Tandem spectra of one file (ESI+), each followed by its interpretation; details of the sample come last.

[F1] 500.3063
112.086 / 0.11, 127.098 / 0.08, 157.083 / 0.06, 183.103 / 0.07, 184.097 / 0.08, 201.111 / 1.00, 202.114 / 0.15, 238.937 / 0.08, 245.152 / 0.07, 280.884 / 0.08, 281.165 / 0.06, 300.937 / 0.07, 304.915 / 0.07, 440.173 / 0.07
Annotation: Ion formula probably C22H46NO11+. (p = 0.60). Eluted at 227 s.

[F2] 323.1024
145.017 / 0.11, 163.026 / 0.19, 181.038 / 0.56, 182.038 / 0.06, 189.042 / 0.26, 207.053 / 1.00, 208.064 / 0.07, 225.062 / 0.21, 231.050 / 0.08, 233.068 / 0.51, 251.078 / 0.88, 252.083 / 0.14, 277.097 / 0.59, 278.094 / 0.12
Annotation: Reads as metal adduct ion. (p = 0.51). Eluted at 62 s.

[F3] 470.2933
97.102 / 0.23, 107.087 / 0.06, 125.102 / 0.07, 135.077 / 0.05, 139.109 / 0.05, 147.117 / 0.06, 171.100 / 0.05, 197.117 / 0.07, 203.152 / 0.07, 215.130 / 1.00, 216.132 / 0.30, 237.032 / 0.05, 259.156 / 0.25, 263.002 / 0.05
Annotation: Small ions: 147.117 C11H15+, 97.102 C7H13+. Eluted at 238 s.

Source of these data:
Organism: Actinomycetes
Preparation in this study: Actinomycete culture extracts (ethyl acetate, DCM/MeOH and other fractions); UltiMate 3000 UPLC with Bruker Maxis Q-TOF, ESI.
Title: T ISH SEVEN STRAIN MODELLING
Accession: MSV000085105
